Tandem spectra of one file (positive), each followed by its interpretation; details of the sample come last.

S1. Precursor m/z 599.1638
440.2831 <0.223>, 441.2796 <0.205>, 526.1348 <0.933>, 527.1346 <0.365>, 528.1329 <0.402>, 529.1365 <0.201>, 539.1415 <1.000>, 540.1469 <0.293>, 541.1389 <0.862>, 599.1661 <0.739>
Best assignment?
Mass differences fit C2H4O2 to 539.1415. Elutes at 6.9 min.

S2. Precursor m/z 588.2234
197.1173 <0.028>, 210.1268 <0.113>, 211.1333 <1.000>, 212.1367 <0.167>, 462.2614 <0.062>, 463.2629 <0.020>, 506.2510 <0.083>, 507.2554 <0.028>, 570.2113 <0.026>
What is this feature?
Formula candidates: C28H39NNaO9S+ 0.19. Elutes at 4.2 min.

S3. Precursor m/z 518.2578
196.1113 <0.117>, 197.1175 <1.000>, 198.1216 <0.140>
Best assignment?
Formula candidates: C22H41NNaO11+ 0.14. Elutes at 5.9 min.

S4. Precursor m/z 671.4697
185.1623 <0.563>, 187.1428 <0.441> = C9H19N2O2+, 213.1597 <0.989> = C11H21N2O2+, 215.1376 <0.457> = C10H19N2O3+, 245.1851 <0.522> = C12H25N2O3+, 296.1953 <1.000> = C15H26N3O3+, 314.2067 <0.686> = C15H28N3O4+, 328.2258 <0.350> = C21H30NO2+, 409.2800 <0.389>, 427.2878 <0.304>
Best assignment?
Ion formula probably C33H63N6O8+. Elutes at 4.7 min.

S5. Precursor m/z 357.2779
93.0723 <0.144>, 119.0484 <1.000> = C8H7O+, 119.0826 <0.348>, 120.0562 <0.122> = C8H8O+•, 121.1026 <0.145>, 133.0980 <0.183>, 135.1167 <0.122> = C10H15+, 159.1142 <0.217>, 169.1067 <0.121>, 173.1317 <0.111> = C13H17+ (C11H20O2 lost)
Annotation?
Ion formula probably C24H37O2+. May be an in-source fragment. Elutes at 6.0 min.

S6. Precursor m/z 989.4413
120.0801 <0.087> = C8H10N+, 129.1018 <0.081> = C6H13N2O+, 211.0970 <0.195> = C12H11N4+, 211.1323 <0.154> = C12H19O3+, 212.1000 <0.096>, 212.1310 <0.076>, 225.1150 <0.081>, 505.2094 <0.135>, 506.2157 <1.000>, 507.2186 <0.413>
Best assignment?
C56H58N10NaO6+; most likely C28H29N5O3 as [2M+Na]+. No structure assigned. Another ion of the same compound would help confirm this. Elutes at 5.8 min.

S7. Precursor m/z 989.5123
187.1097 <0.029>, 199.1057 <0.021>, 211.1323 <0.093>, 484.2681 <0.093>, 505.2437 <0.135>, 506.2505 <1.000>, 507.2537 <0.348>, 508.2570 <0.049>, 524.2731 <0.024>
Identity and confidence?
A weak lead: LPS 15:0, C21H42NO9P, [2M+Na]+. Another ion of the same compound would help confirm this. Elutes at 6.1 min.

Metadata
Organism or sample type: Mus musculus
Instrument: impact
Study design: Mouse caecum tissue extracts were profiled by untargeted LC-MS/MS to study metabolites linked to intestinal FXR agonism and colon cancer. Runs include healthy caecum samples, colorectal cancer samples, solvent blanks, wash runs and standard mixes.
Sample metadata: method: C18 RP-UHPLC, Bruker Maxis Impact, positive ESI; health: healthy; extract: methanol-water (1:1); material: caecum tissue
Project: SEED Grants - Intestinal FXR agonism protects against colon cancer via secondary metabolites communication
